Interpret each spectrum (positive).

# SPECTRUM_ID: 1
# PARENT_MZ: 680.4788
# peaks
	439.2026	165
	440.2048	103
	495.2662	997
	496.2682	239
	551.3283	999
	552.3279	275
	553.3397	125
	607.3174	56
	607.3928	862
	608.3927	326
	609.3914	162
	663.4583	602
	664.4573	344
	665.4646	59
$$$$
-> [M+NH4]+ of C42H63O4P, probably Tris(2,4-di-tert-butylphenyl)phosphate, CC(C)(C)c1ccc(OP(=O)(Oc2ccc(C(C)(C)C)cc2C(C)(C)C)Oc2ccc(C(C)(C)C)cc2C(C)(C)C)c(C(C)(C)C)c1. Likely class: Organic phosphoric acids and derivatives. Retention time: 11.8 min.
Chance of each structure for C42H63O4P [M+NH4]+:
- Tris(2,4-di-tert-butylphenyl)phosphate, CC(C)(C)c1ccc(OP(=O)(Oc2ccc(C(C)(C)C)cc2C(C)(C)C)Oc2ccc(C(C)(C)C)cc2C(C)(C)C)c(C(C)(C)C)c1, p=0.80
- none of these, p=0.20
Peak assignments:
- m/z 439.2026 C26H32O4P+
- m/z 495.2662 C30H40O4P+
- m/z 551.3283 C34H48O4P+
- m/z 607.3928 C38H56O4P+ loss of C4H11N
- m/z 609.3914 C37H56NO4P+•
- m/z 664.4573 C42H65O4P+•

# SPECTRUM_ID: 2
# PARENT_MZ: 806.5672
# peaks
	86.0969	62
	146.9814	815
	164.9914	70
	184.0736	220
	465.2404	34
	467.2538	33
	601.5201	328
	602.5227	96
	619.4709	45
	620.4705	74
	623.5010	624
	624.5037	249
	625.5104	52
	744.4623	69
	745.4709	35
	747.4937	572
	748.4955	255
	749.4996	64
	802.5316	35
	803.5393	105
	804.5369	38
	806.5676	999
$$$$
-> Tentative composition C44H82NNaO8P+. Retention time: 13.2 min.
Peak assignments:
- m/z 86.0969 C5H12N+
- m/z 146.9814 C2H5NaO4P+
- m/z 164.9914 C2H7NaO5P+
- m/z 747.4937 C41H73NaO8P+ loss of C3H9N
- m/z 806.5676 precursor

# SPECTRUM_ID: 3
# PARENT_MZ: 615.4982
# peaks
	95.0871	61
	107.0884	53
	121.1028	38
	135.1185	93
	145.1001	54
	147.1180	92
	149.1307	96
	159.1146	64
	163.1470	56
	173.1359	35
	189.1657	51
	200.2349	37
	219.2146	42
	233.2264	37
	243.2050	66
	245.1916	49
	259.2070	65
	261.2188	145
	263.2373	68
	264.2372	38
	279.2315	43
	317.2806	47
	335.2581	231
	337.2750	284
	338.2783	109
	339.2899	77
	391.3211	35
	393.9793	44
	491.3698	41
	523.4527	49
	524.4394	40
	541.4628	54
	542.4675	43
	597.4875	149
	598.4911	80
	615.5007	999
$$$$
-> The ion is C39H67O5+. This scan alone may not settle the call. Retention time: 10.5 min.

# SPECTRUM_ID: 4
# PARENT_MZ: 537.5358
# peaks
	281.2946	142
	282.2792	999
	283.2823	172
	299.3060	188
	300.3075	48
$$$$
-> Tentatively N-[2-(hexadecanoylamino)ethyl]hexadecanamide, CCCCCCCCCCCCCCCC(=O)NCCNC(=O)CCCCCCCCCCCCCCC or a related isomer (C34H68N2O2, [M+H]+). Likely class: Fatty Acyls. Retention time: 12.0 min.
Chance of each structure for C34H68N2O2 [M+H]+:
- N-[2-(hexadecanoylamino)ethyl]hexadecanamide, CCCCCCCCCCCCCCCC(=O)NCCNC(=O)CCCCCCCCCCCCCCC, p=0.53
- none of these, p=0.47
Peak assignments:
- m/z 281.2946 C18H37N2+
- m/z 282.2792 C18H36NO+
- m/z 299.3060 C18H39N2O+

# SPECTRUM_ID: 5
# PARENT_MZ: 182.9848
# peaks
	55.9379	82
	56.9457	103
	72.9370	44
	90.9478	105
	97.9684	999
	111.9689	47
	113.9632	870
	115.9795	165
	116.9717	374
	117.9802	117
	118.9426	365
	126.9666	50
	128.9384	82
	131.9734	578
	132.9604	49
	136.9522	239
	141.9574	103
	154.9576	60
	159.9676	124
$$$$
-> Likely inorganic or metal-containing ion. Retention time: 13.4 min.

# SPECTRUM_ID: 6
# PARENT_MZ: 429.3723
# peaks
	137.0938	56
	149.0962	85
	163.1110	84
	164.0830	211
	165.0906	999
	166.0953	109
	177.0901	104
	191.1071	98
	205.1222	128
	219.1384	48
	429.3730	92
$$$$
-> C29H49O2+; most likely C29H48O2 as [M+H]+. No structure assigned. Retention time: 10.5 min.
Chance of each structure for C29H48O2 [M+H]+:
- C=C(C)CCCC(C)CCCC(C)CCCC1(C)CCc2c(C)c(O)c(C)c(C)c2O1, p=0.30
- C=C(C)C(CCC(C)CCCC(C)C)CCC1(C)CCc2c(C)c(O)c(C)c(C)c2O1, p=0.03
- none of these, p=0.67
Peak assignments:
- m/z 149.0962 C10H13O+
- m/z 163.1110 C11H15O+
- m/z 164.0830 C10H12O2+•
- m/z 165.0906 C10H13O2+
- m/z 177.0901 C11H13O2+
- m/z 191.1071 C12H15O2+
- m/z 205.1222 C13H17O2+
- m/z 219.1384 C14H19O2+
- m/z 429.3730 precursor

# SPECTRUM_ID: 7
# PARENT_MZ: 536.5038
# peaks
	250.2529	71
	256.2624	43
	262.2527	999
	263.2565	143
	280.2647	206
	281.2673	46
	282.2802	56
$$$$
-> Tentative composition C34H66NO3+. This ion alone may not settle the call. Retention time: 10.9 min.
Peak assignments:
- m/z 250.2529 C17H32N+
- m/z 256.2624 C16H34NO+
- m/z 262.2527 C18H32N+

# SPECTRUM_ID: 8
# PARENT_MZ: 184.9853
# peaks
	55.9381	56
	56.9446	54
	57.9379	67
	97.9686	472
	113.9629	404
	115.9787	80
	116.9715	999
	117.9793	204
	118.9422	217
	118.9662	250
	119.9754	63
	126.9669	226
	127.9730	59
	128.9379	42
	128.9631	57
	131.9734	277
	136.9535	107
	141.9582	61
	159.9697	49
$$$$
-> Likely inorganic or metal-containing ion. This scan alone may not settle the call. Retention time: 13.3 min.

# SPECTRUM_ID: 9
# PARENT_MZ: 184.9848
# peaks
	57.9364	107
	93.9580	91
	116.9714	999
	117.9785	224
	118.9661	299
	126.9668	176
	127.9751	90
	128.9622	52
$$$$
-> Likely inorganic or metal-containing ion. Retention time: 11.4 min.

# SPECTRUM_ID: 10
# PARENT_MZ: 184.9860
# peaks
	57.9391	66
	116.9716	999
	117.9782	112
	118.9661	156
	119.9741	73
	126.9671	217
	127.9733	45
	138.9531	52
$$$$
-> Likely inorganic or metal-containing ion. Retention time: 12.0 min.

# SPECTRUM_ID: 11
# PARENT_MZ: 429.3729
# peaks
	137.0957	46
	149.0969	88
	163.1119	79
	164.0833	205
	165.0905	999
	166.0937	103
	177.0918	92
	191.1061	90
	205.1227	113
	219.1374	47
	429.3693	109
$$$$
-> C29H49O2+; most likely C29H48O2 as [M+H]+. No structure assigned. Retention time: 10.1 min.
Chance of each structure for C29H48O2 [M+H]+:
- C=C(C)CCCC(C)CCCC(C)CCCC1(C)CCc2c(C)c(O)c(C)c(C)c2O1, p=0.30
- C=C(C)C(CCC(C)CCCC(C)C)CCC1(C)CCc2c(C)c(O)c(C)c(C)c2O1, p=0.03
- none of these, p=0.67
Peak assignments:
- m/z 137.0957 C9H13O+
- m/z 163.1119 C11H15O+
- m/z 164.0833 C10H12O2+•
- m/z 165.0905 C10H13O2+
- m/z 191.1061 C12H15O2+
- m/z 205.1227 C13H17O2+
- m/z 219.1374 C14H19O2+
- m/z 429.3693 precursor

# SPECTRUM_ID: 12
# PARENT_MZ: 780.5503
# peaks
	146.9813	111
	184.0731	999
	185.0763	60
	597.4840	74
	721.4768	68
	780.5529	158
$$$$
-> Tentative composition C42H80NNaO8P+. Retention time: 11.9 min.
Peak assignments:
- m/z 146.9813 C2H5NaO4P+
- m/z 721.4768 C39H71NaO8P+ loss of C3H9N
- m/z 780.5529 precursor

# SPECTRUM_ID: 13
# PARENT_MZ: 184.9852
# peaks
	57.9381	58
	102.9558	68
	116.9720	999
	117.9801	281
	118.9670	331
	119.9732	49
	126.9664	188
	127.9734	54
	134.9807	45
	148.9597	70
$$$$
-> Likely inorganic or metal-containing ion. Retention time: 12.4 min.

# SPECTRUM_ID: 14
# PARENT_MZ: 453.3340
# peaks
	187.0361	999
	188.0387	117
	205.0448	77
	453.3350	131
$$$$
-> Tentative composition C28H46NaO3+. Retention time: 10.7 min.
Chance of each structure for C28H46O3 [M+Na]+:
- Cc1c(O)cc2c(c1C=O)OC(C)(CCCC(C)CCCC(C)CCCC(C)C)CC2, p=0.11
- Cc1cc(O)c(C=O)c2c1OC(C)(CCCC(C)CCCC(C)CCCC(C)C)CC2, p=0.10
- CC(=O)c1c(O)ccc2c1OC(C)(CCCC(C)CCCC(C)CCCC(C)C)CC2, p=0.06
- CC(=O)c1cc2c(cc1O)OC(C)(CCCC(C)CCCC(C)CCCC(C)C)CC2, p=0.04
- none of these, p=0.69
Peak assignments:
- m/z 187.0361 C9H8NaO3+
- m/z 453.3350 precursor

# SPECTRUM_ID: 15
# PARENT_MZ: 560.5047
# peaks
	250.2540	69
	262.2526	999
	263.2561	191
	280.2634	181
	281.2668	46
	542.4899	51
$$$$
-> A weak lead: Cer 36:4;O2, C36H65NO3, [M+H]+. Retention time: 10.6 min.
Peak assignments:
- m/z 262.2526 C18H32N+
- m/z 280.2634 C18H34NO+
- m/z 542.4899 C36H64NO2+ loss of H2O

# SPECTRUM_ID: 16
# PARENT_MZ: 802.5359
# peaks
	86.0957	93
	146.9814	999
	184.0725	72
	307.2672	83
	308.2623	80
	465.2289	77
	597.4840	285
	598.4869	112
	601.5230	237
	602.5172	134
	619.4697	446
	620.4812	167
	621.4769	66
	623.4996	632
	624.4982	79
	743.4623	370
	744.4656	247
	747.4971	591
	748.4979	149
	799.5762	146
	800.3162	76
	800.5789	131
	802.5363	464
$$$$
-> C44H78NNaO8P+; most likely C44H78NO8P as [M+Na]+. No structure assigned. This scan alone may not settle the call. Retention time: 13.0 min.
Peak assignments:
- m/z 86.0957 C5H12N+
- m/z 146.9814 C2H5NaO4P+
- m/z 601.5230 C42H67NO+•
- m/z 743.4623 C41H69NaO8P+ loss of C3H9N
- m/z 744.4656 C41H70NaO8P+•
- m/z 747.4971 C43H72O8P+ loss of CH6NNa
- m/z 802.5363 precursor

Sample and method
Source given for the study: food metagenome
MS platform: maXis
Preparation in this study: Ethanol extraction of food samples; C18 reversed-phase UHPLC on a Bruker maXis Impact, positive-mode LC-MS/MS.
Sample: method: C18 RP-UHPLC, positive mode, maXis Impact; extract: ethanol; material: fruit blend flavor parrots & conures ML 66; food group: Grain_mixtures_zoo_foods_corn_base
Dataset: GFOP - Food - Plate15 grain
Tags: Global FoodOmics, GFOP, food, grain, metabolome, microbiome
Repository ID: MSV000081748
